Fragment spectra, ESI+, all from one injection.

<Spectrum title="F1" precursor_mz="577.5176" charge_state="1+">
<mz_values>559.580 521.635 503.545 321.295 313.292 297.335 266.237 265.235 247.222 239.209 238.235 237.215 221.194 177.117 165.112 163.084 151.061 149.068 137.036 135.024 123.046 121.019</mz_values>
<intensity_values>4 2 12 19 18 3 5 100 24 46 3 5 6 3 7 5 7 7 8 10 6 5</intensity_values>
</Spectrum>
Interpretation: The ion is C37H69O4+. A better scan would help confirm this. Some main peaks are unassigned, so the spectrum may be mixed. It comes off at 70.3 min.

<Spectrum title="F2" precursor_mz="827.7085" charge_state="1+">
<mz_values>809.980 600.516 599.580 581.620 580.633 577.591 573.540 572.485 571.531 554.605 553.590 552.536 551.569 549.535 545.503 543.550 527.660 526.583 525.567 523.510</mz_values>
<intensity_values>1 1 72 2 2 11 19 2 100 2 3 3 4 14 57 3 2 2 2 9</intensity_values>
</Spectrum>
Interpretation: The ion is C51H96NaO6+. A better scan would help confirm this. It comes off at 70.4 min.

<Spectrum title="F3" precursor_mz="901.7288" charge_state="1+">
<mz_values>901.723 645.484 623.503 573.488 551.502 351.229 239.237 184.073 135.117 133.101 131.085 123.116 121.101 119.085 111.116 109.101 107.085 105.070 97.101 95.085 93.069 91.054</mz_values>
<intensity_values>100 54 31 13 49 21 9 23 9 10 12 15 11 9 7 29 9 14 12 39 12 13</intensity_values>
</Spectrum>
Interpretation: Small ions: 135.117 C10H15+, 133.101 C10H13+, 131.085 C10H11+, 123.116 C9H15+, 121.101 C9H13+, 119.085 C9H11+, 111.116 C8H15+, 109.101 C8H13+, 107.085 C8H11+, 105.070 C8H9+, 97.101 C7H13+, 95.085 C7H11+, 93.069 C7H9+, 91.054 C7H7+. It comes off at 70.2 min.

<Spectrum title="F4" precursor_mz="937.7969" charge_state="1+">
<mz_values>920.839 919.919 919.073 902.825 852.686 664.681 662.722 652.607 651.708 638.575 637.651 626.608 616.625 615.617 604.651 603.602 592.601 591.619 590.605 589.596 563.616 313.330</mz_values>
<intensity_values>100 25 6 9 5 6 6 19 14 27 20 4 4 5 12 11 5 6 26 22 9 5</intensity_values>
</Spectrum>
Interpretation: Ion formula probably C59H105N2O6+. This ion alone may not settle the call. It comes off at 70.2 min.

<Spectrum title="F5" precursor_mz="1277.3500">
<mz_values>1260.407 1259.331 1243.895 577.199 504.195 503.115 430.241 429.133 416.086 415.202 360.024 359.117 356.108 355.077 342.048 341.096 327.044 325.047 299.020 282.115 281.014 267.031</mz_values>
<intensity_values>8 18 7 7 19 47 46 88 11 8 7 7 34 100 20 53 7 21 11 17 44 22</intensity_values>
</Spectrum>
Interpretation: Likely siloxane background ion. A better scan would help confirm this. Confidence 0.93. It comes off at 70.0 min.

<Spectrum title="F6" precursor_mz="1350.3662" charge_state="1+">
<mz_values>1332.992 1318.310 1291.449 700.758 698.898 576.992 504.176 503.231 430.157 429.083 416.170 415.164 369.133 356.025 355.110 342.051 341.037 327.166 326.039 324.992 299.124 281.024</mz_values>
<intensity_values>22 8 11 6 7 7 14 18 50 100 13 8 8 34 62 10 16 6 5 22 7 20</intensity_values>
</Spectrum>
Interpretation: Likely siloxane background ion. A better scan would help confirm this. Confidence 0.93. It comes off at 70.5 min.

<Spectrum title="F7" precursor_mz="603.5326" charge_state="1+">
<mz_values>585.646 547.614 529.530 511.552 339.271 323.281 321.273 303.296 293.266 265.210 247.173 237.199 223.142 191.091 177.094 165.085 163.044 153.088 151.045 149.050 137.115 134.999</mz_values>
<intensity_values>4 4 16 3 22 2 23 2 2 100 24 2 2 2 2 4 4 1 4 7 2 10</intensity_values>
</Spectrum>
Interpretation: The ion is C39H71O4+. A better scan would help confirm this. Some main peaks are unassigned, so the spectrum may be mixed. It comes off at 70.5 min.

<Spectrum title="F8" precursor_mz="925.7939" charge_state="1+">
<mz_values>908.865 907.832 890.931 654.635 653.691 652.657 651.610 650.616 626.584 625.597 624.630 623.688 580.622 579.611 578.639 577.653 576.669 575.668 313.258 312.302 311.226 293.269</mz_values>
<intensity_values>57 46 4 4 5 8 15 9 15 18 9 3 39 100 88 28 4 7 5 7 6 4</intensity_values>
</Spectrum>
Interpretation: Ion formula probably C58H105N2O6+. This ion alone may not settle the call. It comes off at 70.2 min.

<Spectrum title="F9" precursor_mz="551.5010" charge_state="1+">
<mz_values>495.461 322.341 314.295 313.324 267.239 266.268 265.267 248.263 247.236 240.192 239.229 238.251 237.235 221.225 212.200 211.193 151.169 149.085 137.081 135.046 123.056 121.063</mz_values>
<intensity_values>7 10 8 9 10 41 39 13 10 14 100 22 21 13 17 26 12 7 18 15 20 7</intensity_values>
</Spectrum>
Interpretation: Ion formula probably C35H67O4+. A better scan would help confirm this. Some main peaks are unassigned, so the spectrum may be mixed. It comes off at 70.4 min.

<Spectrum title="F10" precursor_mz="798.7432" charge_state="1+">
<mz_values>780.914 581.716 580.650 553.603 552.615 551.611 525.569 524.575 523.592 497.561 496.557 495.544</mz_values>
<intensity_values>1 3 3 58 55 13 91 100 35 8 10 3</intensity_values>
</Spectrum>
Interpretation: Ion formula probably C49H98NO6+. What was isolated is the M+2 isotope of that ion. It comes off at 70.4 min.

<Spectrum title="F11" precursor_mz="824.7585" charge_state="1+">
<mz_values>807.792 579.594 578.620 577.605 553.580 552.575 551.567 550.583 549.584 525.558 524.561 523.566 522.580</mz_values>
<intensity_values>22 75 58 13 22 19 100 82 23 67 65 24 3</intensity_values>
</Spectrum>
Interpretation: Ion formula probably C51H100NO6+. What was isolated is the M+2 isotope of that ion. It comes off at 70.4 min.

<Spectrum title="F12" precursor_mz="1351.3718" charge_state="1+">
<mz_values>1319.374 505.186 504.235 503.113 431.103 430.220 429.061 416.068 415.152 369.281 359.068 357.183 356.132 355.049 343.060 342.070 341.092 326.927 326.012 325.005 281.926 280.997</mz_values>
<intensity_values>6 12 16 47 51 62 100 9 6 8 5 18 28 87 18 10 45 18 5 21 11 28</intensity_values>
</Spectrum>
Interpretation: Likely siloxane background ion. A better scan would help confirm this. Confidence 0.93. It comes off at 70.5 min.

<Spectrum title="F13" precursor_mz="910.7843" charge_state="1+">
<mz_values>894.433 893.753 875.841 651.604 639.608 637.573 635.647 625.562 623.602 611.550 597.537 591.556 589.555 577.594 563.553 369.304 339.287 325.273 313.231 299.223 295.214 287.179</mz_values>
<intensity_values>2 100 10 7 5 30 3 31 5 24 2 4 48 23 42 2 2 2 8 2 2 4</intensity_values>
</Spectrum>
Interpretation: Ion formula probably C58H104NO6+. It comes off at 70.1 min.

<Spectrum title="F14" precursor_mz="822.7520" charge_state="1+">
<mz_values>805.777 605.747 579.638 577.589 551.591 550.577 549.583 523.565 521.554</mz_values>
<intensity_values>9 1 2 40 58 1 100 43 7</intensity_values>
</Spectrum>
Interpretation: Ion formula probably C51H100NO6+. A better scan would help confirm this. It comes off at 70.6 min.

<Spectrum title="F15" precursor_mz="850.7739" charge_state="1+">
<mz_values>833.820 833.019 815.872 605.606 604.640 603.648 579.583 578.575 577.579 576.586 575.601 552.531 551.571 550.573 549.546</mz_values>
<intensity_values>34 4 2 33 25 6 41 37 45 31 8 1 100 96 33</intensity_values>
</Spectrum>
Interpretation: Ion formula probably C53H102NO6+. What was isolated is the M+2 isotope of that ion. It comes off at 70.4 min.

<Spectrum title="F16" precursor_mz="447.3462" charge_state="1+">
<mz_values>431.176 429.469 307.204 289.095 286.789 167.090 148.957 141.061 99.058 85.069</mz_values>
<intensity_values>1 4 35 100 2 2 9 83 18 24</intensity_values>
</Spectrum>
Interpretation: Ion formula probably C28H47O4+. A better scan would help confirm this. Some main peaks are unassigned, so the spectrum may be mixed. It comes off at 70.1 min.

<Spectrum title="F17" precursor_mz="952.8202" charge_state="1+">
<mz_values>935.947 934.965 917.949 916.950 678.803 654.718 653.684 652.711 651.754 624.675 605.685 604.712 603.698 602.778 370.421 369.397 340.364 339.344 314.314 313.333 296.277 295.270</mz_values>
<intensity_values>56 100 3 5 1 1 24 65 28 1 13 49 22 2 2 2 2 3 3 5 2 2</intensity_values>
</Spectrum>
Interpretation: Ion formula probably C61H108NO6+. What was isolated is the M+2 isotope of that ion. It comes off at 70.5 min.

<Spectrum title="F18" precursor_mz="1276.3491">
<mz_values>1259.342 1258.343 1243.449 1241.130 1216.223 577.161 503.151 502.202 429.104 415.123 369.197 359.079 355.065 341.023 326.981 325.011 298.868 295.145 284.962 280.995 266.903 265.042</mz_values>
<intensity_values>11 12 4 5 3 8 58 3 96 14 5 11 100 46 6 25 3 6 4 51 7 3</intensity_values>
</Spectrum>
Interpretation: Likely siloxane background ion. A better scan would help confirm this. Confidence 0.93. It comes off at 70.0 min.

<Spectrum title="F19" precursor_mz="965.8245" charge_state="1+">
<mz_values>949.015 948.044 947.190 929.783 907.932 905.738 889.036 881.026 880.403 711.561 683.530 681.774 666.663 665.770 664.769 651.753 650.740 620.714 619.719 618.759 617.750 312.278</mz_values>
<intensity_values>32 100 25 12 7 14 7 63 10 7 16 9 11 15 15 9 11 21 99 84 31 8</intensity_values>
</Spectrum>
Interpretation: Ion formula probably C61H109N2O6+. This ion alone may not settle the call. It comes off at 70.5 min.

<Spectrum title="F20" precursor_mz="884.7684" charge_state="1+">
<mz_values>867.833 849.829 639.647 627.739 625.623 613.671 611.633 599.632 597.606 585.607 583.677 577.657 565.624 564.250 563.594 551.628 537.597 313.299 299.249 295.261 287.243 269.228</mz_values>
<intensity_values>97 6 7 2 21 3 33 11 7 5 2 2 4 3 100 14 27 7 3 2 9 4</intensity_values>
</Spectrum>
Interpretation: Ion formula probably C56H102NO6+. A better scan would help confirm this. It comes off at 70.1 min.

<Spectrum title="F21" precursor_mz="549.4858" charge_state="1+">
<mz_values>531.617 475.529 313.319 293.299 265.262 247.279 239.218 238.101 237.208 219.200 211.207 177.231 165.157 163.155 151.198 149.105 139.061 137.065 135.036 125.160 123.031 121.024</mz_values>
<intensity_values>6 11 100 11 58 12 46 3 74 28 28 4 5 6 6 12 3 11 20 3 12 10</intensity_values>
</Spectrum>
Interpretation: The ion is C35H65O4+. A better scan would help confirm this. Some main peaks are unassigned, so the spectrum may be mixed. It comes off at 70.6 min.

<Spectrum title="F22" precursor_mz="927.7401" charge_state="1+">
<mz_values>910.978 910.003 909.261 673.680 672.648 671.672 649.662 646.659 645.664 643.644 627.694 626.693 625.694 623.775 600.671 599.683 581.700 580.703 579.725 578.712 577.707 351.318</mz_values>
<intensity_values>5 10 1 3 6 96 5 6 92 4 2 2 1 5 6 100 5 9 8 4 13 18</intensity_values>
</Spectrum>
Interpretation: The ion is C59H100NaO6+. A better scan would help confirm this. It comes off at 70.1 min.

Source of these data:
Organism or sample type: Homo sapiens
Instrument: LTQ Orbitrap Velos
Study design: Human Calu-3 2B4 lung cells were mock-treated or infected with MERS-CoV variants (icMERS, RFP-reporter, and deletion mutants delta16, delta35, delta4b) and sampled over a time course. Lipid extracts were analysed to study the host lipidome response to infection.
Treatment: MERS-CoV delta35 mutant infection
Material: Calu-3 2B4 cells
Time: 3 hours
Method: lipidomics, positive mode
Study: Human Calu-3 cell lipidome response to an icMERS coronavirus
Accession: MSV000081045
